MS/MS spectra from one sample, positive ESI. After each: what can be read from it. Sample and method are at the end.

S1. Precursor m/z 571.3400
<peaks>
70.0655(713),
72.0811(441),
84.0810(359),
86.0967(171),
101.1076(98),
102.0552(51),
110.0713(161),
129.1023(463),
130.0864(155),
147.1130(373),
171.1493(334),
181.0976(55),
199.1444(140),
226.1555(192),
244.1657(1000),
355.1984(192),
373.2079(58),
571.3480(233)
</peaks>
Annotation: Low-mass fragments fit 171.1493 C9H19N2O+, 147.1130 C6H15N2O2+, 130.0864 C6H12NO2+, 110.0713 C5H8N3+, 102.0552 C4H8NO2+, 101.1076 C5H13N2+, 86.0967 C5H12N+, 84.0810 C5H10N+, 72.0811 C4H10N+, 70.0655 C4H8N+. It comes off at 0.4 min.

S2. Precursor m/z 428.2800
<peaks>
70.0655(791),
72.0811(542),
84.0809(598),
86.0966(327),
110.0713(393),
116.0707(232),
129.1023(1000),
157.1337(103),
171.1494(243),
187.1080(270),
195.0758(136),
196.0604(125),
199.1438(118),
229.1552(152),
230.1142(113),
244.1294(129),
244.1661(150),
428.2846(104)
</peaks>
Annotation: Low-mass fragments fit 171.1494 C9H19N2O+, 157.1337 C8H17N2O+, 116.0707 C5H10NO2+, 110.0713 C5H8N3+, 86.0966 C5H12N+, 84.0809 C5H10N+, 72.0811 C4H10N+, 70.0655 C4H8N+. It comes off at 0.5 min.

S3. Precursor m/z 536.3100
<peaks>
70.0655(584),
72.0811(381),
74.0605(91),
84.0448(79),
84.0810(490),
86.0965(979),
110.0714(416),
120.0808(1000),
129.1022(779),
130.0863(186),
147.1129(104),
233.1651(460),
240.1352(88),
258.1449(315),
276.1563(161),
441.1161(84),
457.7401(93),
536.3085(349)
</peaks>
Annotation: Low-mass fragments fit 147.1129 C6H15N2O2+, 130.0863 C6H12NO2+, 120.0808 C8H10N+, 110.0714 C5H8N3+, 86.0965 C5H12N+, 84.0810 C5H10N+, 84.0448 C4H6NO+, 74.0605 C3H8NO+, 72.0811 C4H10N+, 70.0655 C4H8N+. It comes off at 0.9 min.

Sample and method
Source: Mus musculus
Acquired on: Q Exactive
Study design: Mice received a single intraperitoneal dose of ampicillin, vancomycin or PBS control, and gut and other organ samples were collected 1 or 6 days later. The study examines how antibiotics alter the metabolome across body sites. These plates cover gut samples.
Sample: material: duodenum; extract: methanol-water (1:1); method: reverse phase C18, positive ESI, Q Exactive
Dataset: ABX 3D Mouse Plates 1-16
